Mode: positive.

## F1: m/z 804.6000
57.0704 : 35 C4H9+
71.0859 : 40 C5H11+
73.0651 : 9 C4H9O+
83.0857 : 4 C6H11+
85.1014 : 28 C6H13+
87.0442 : 18 C4H7O2+
89.0598 : 100 C4H9O2+
103.0391 : 5 C4H7O3+
117.0911 : 10 C6H13O2+
131.0705 : 5 C6H11O3+
133.0861 : 59 C6H13O3+
177.1124 : 17 C8H17O4+
447.3474 : 5
Call: Tentatively CCCCCCCCCCCCCCOCCOCCOCCOCCOCCOCCOCCOCCOCCOCCOCCOCCOCCO or a related isomer (C40H82O14, [M+NH4]+). Class: Organooxygen compounds. RT 4.7 min.
Ranked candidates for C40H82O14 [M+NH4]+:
  CCCCCCCCCCCCCCOCCOCCOCCOCCOCCOCCOCCOCCOCCOCCOCCOCCOCCO: 52%
  none of these: 48%

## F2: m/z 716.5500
57.0704 : 36 C4H9+
69.0703 : 5 C5H9+
71.0859 : 41 C5H11+
73.0651 : 8 C4H9O+
83.0857 : 5 C6H11+
85.1013 : 30 C6H13+
87.0442 : 16 C4H7O2+
89.0598 : 100 C4H9O2+
99.1169 : 4 C7H15+
103.0391 : 16 C4H7O3+
117.0911 : 9 C6H13O2+
131.0705 : 5 C6H11O3+
133.0861 : 61 C6H13O3+
177.1124 : 17 C8H17O4+
447.3474 : 6
Call: Tentatively CCCCCCCCCCCCCCOCCOCCOCCOCCOCCOCCOCCOCCOCCOCCOCCO or a related isomer (C36H74O12, [M+NH4]+). Class: Organooxygen compounds. RT 4.7 min.
Ranked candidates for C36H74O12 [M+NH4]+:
  CCCCCCCCCCCCCCOCCOCCOCCOCCOCCOCCOCCOCCOCCOCCOCCO: 56%
  none of these: 44%

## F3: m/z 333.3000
57.0704 : 100 C4H9+
71.0859 : 99 C5H11+
72.0891 : 5
85.1013 : 67 C6H13+
86.1047 : 4
89.0598 : 90
99.1169 : 5 C7H15+
107.0703 : 5 C4H11O3+
133.0860 : 17
149.0599 : 10
151.0966 : 46 C6H15O4+
Call: Tentatively 2-[2-(2-tridecoxyethoxy)ethoxy]ethanol, CCCCCCCCCCCCCOCCOCCOCCO or a related isomer (C19H40O4, [M+H]+). Class: Organooxygen compounds. RT 4.6 min.
Ranked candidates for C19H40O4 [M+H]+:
  2-[2-(2-tridecoxyethoxy)ethoxy]ethanol, CCCCCCCCCCCCCOCCOCCOCCO: 65%
  2-[2-[2-(11-methyldodecoxy)ethoxy]ethoxy]ethanol, CC(C)CCCCCCCCCCOCCOCCOCCO: 4%
  none of these: 31%

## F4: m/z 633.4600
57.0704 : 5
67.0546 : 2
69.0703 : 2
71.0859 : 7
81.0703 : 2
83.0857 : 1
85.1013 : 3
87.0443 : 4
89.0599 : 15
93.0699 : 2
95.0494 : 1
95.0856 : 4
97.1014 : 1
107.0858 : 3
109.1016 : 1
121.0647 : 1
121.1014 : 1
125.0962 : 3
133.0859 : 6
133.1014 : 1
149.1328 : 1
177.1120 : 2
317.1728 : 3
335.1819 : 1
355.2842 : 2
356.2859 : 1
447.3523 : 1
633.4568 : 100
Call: By mass alone: 149.1328 C11H17+, 133.1014 C10H13+, 109.1016 C8H13+, 107.0858 C8H11+, 97.1014 C7H13+, 95.0856 C7H11+, 95.0494 C6H7O+, 93.0699 C7H9+, 89.0599 C4H9O2+, 87.0443 C4H7O2+, 85.1013 C6H13+, 83.0857 C6H11+, 81.0703 C6H9+, 71.0859 C5H11+, 69.0703 C5H9+, 67.0546 C5H7+, 57.0704 C4H9+. No formula scored well. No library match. RT 4.8 min.

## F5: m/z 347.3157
57.0704 : 92 C4H9+
71.0859 : 100 C5H11+
72.0892 : 6
85.1013 : 65 C6H13+
86.1043 : 5
87.0442 : 21 C4H7O2+
89.0598 : 94
90.0630 : 5
99.1171 : 6 C7H15+
103.0392 : 8 C4H7O3+
107.0702 : 8 C4H11O3+
131.0704 : 9 C6H11O3+
133.0862 : 20
151.0967 : 55 C6H15O4+
Call: Tentatively 2-[2-(2-tetradecoxyethoxy)ethoxy]ethanol, CCCCCCCCCCCCCCOCCOCCOCCO or a related isomer (C20H42O4, [M+H]+). Class: Organooxygen compounds. RT 4.8 min.
Ranked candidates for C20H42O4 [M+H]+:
  2-[2-(2-tetradecoxyethoxy)ethoxy]ethanol, CCCCCCCCCCCCCCOCCOCCOCCO: 70%
  none of these: 30%

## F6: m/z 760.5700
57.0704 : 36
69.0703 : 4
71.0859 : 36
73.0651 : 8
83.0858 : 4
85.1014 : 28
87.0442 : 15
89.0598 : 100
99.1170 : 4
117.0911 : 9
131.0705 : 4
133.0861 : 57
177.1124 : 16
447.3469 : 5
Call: By mass alone: 89.0598 C4H9O2+, 87.0442 C4H7O2+, 85.1014 C6H13+, 73.0651 C4H9O+, 71.0859 C5H11+, 57.0704 C4H9+. No formula scored well. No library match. RT 4.7 min.

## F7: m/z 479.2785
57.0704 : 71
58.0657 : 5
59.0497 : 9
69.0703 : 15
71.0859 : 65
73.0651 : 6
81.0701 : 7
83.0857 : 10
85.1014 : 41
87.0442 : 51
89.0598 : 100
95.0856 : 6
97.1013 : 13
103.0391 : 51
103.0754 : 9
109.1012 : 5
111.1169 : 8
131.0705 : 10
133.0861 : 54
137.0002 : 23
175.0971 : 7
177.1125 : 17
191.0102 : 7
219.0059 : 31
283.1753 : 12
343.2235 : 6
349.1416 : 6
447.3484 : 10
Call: By mass alone: 111.1169 C8H15+, 103.0391 C4H7O3+, 97.1013 C7H13+, 95.0856 C7H11+, 89.0598 C4H9O2+, 87.0442 C4H7O2+, 85.1014 C6H13+, 83.0857 C6H11+, 81.0701 C6H9+, 73.0651 C4H9O+, 71.0859 C5H11+, 69.0703 C5H9+, 59.0497 C3H7O+, 57.0704 C4H9+. Candidate ion formulas, none certain: C23H44O8P+ (97% of fragment height). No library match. RT 4.6 min.

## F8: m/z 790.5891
57.0704 : 30 C4H9+
71.0859 : 33 C5H11+
73.0651 : 9 C4H9O+
85.1013 : 22 C6H13+
87.0442 : 14 C4H7O2+
89.0598 : 100 C4H9O2+
99.1170 : 5 C7H15+
117.0911 : 10 C6H13O2+
131.0704 : 4 C6H11O3+
133.0860 : 58 C6H13O3+
177.1123 : 16 C8H17O4+
183.2109 : 5 C13H27+
Call: Ion C39H84NO14+, likely [M+NH4]+ of C39H80O14; structure open. Class: Organooxygen compounds. RT 4.6 min.
Ranked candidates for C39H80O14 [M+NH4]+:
  CCCCCCCCCCCCCOCCOCCOCCOCCOCCOCCOCCOCCOCCOCCOCCOCCOCCO: 26%
  CC(C)CCCCCCCCCCOCCOCCOCCOCCOCCOCCOCCOCCOCCOCCOCCOCCOCCO: 5%
  none of these: 69%

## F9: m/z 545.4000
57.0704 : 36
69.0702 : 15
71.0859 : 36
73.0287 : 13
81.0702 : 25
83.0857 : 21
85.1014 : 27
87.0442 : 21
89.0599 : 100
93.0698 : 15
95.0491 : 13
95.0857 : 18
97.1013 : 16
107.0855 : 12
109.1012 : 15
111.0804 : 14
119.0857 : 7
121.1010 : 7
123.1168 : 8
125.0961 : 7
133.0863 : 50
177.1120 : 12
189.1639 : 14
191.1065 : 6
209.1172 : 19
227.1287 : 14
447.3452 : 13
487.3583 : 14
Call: By mass alone: 133.0863 C6H13O3+, 123.1168 C9H15+, 119.0857 C9H11+, 109.1012 C8H13+, 107.0855 C8H11+, 97.1013 C7H13+, 95.0857 C7H11+, 93.0698 C7H9+, 89.0599 C4H9O2+, 87.0442 C4H7O2+, 85.1014 C6H13+, 83.0857 C6H11+, 81.0702 C6H9+, 73.0287 C3H5O2+, 71.0859 C5H11+, 69.0702 C5H9+, 57.0704 C4H9+. No formula scored well. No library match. RT 4.8 min.

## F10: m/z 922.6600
57.0704 : 29 C4H9+
71.0859 : 28 C5H11+
73.0651 : 12 C4H9O+
85.1014 : 18 C6H13+
87.0442 : 20 C4H7O2+
89.0598 : 100 C4H9O2+
117.0911 : 11 C6H13O2+
131.0705 : 4 C6H11O3+
133.0861 : 48 C6H13O3+
177.1124 : 14 C8H17O4+
447.3475 : 4 C28H47O4+
Call: Ion C45H96NO17+, likely [M+NH4]+ of C45H92O17; structure open. Class: Organooxygen compounds. RT 4.6 min.
Ranked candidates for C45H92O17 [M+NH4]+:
  CCCCCCCCCCCCCOCCOCCOCCOCCOCCOCCOCCOCCOCCOCCOCCOCCOCCOCCOCCOCCO: 41%
  CC(C)CCCCCCCCCCOCCOCCOCCOCCOCCOCCOCCOCCOCCOCCOCCOCCOCCOCCOCCOCCO: 3%
  none of these: 56%

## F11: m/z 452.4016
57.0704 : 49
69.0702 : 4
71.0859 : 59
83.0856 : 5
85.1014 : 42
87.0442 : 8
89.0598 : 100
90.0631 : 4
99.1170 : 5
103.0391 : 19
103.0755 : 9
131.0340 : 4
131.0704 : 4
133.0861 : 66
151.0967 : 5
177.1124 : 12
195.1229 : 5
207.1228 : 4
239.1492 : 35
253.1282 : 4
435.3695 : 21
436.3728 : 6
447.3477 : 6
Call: By mass alone: 103.0391 C4H7O3+, 89.0598 C4H9O2+, 87.0442 C4H7O2+, 85.1014 C6H13+, 71.0859 C5H11+, 57.0704 C4H9+. No formula scored well. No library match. RT 4.7 min.

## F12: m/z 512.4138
57.0704 : 26 C4H9+
71.0859 : 25 C5H11+
73.0651 : 6 C4H9O+
85.1014 : 19 C6H13+
89.0598 : 100 C4H9O2+
90.0631 : 4
97.1013 : 4 C7H13+
117.0911 : 5 C6H13O2+
133.0861 : 48 C6H13O3+
177.1124 : 13 C8H17O4+
257.2476 : 4 C16H33O2+
327.2013 : 4 C14H31O8+
495.3897 : 5 C26H55O8+
Call: Tentatively Dodecylheptaglycol, CCCCCCCCCCCCOCCOCCOCCOCCOCCOCCOCCO or a related isomer (C26H54O8, [M+NH4]+). RT 4.6 min.
Ranked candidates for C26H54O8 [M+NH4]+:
  Dodecylheptaglycol, CCCCCCCCCCCCOCCOCCOCCOCCOCCOCCOCCO: 54%
  none of these: 46%

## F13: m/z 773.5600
57.0704 : 36 C4H9+
71.0859 : 37 C5H11+
73.0651 : 10 C4H9O+
85.1013 : 23 C6H13+
87.0442 : 18 C4H7O2+
89.0598 : 100 C4H9O2+
117.0911 : 12 C6H13O2+
131.0706 : 5 C6H11O3+
133.0860 : 54 C6H13O3+
177.1124 : 12 C8H17O4+
180.9899 : 15
447.3470 : 6
Call: Ion C39H81O14+, likely [M+H]+ of C39H80O14; structure open. Class: Organooxygen compounds. RT 4.6 min.
Ranked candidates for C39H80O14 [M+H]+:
  CCCCCCCCCCCCCOCCOCCOCCOCCOCCOCCOCCOCCOCCOCCOCCOCCOCCO: 29%
  CC(C)CCCCCCCCCCOCCOCCOCCOCCOCCOCCOCCOCCOCCOCCOCCOCCOCCO: 4%
  none of these: 67%

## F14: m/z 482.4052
57.0704 : 23 C4H9+
71.0859 : 25 C5H11+
85.1013 : 18 C6H13+
89.0598 : 100
133.0861 : 56
177.1123 : 16
283.1750 : 23 C12H27O7+
465.3789 : 7 C25H53O7+
Call: Ion C25H56NO7+, likely [M+NH4]+ of C25H52O7; structure open. Class: Organooxygen compounds. RT 4.7 min.
Ranked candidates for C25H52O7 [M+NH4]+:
  CCCCCCCCCCCCCOCCOCCOCCOCCOCCOCCO: 28%
  CCCCCCCCCCCC(C)OCCOCCOCCOCCOCCOCCO (in silico): 6%
  none of these: 66%

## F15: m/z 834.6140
57.0704 : 26 C4H9+
71.0859 : 28 C5H11+
73.0651 : 10 C4H9O+
85.1013 : 19 C6H13+
87.0442 : 15 C4H7O2+
89.0598 : 100 C4H9O2+
117.0911 : 9 C6H13O2+
133.0861 : 47 C6H13O3+
177.1124 : 13 C8H17O4+
Call: Ion C41H88NO15+, likely [M+NH4]+ of C41H84O15; structure open. Class: Organooxygen compounds. RT 4.7 min.
Ranked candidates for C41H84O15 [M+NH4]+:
  CCCCCCCCCCCCCOCCOCCOCCOCCOCCOCCOCCOCCOCCOCCOCCOCCOCCOCCO: 28%
  CC(C)CCCCCCCCCCOCCOCCOCCOCCOCCOCCOCCOCCOCCOCCOCCOCCOCCOCCO: 6%
  none of these: 66%

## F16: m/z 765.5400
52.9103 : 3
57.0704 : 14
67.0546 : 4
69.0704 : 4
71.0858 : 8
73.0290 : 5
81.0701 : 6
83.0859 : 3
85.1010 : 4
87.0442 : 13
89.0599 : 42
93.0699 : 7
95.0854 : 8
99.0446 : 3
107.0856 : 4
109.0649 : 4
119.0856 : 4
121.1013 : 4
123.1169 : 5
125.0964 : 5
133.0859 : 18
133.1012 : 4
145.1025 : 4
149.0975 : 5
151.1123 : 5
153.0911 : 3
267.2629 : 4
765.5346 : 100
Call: By mass alone: 151.1123 C10H15O+, 133.1012 C10H13+, 125.0964 C8H13O+, 123.1169 C9H15+, 119.0856 C9H11+, 107.0856 C8H11+, 99.0446 C5H7O2+, 95.0854 C7H11+, 93.0699 C7H9+, 89.0599 C4H9O2+, 87.0442 C4H7O2+, 85.1010 C6H13+, 83.0859 C6H11+, 81.0701 C6H9+, 73.0290 C3H5O2+, 71.0858 C5H11+, 69.0704 C5H9+, 67.0546 C5H7+, 57.0704 C4H9+. No formula scored well. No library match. RT 4.8 min.

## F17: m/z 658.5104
57.0704 : 33 C4H9+
71.0859 : 35 C5H11+
73.0651 : 7 C4H9O+
85.1014 : 24 C6H13+
87.0442 : 8 C4H7O2+
89.0599 : 100 C4H9O2+
99.1170 : 4 C7H15+
117.0912 : 7 C6H13O2+
133.0861 : 53 C6H13O3+
177.1124 : 15 C8H17O4+
Call: Tentatively C13-Alcohol-10-ethoxylate, CCCCCCCCCCCCCOCCOCCOCCOCCOCCOCCOCCOCCOCCOCCO or a related isomer (C33H68O11, [M+NH4]+). Class: Organooxygen compounds. RT 4.7 min.
Ranked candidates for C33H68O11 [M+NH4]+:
  C13-Alcohol-10-ethoxylate, CCCCCCCCCCCCCOCCOCCOCCOCCOCCOCCOCCOCCOCCOCCO: 38%
  CC(C)CCCCCCCCCCOCCOCCOCCOCCOCCOCCOCCOCCOCCOCCO: 4%
  none of these: 58%

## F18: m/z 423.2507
152.9949 : 18 C3H6O5P+
162.9793 : 18 C4H4O5P+
180.9898 : 100 C4H6O6P+
181.9932 : 4
237.0525 : 12 C8H14O6P+
Call: Tentatively dibutyl 2-dibutoxyphosphorylbutanedioate, CCCCOC(=O)CC(C(=O)OCCCC)P(=O)(OCCCC)OCCCC (C20H39O7P, [M+H]+). Class: Organic phosphonic acids and derivatives. RT 4.6 min.
Ranked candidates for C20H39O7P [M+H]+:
  dibutyl 2-dibutoxyphosphorylbutanedioate, CCCCOC(=O)CC(C(=O)OCCCC)P(=O)(OCCCC)OCCCC: 63%
  none of these: 37%

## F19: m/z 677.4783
57.0704 : 15 C4H9+
59.0497 : 9 C3H7O+
67.0548 : 4 C5H7+
69.0704 : 8 C5H9+
71.0861 : 13 C5H11+
73.0289 : 8 C3H5O2+
81.0702 : 11 C6H9+
83.0858 : 10 C6H11+
85.1015 : 5 C6H13+
87.0445 : 10 C4H7O2+
89.0598 : 35 C4H9O2+
93.0702 : 8 C7H9+
95.0856 : 15 C7H11+
97.1016 : 11 C7H13+
107.0854 : 15 C8H11+
109.1013 : 15 C8H13+
119.0857 : 8 C9H11+
121.1014 : 8
123.0808 : 4 C8H11O+
123.1169 : 4 C9H15+
125.0963 : 8 C8H13O+
133.0860 : 21 C6H13O3+
133.1011 : 4 C10H13+
135.1168 : 7 C10H15+
147.1174 : 8 C11H15+
161.1329 : 5 C12H17+
177.1132 : 4 C8H17O4+
677.4832 : 100 C34H70NaO11+ (precursor)
Call: Ion C34H70NaO11+, likely [M+Na]+ of C34H70O11; structure open. This ion alone may not settle the call. RT 4.8 min.

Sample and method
Species: Homo sapiens
Mass spectrometer: Q Exactive
Material: arm skin swab
Extract: ethanol-water (9:1)
Time: day 5
Method: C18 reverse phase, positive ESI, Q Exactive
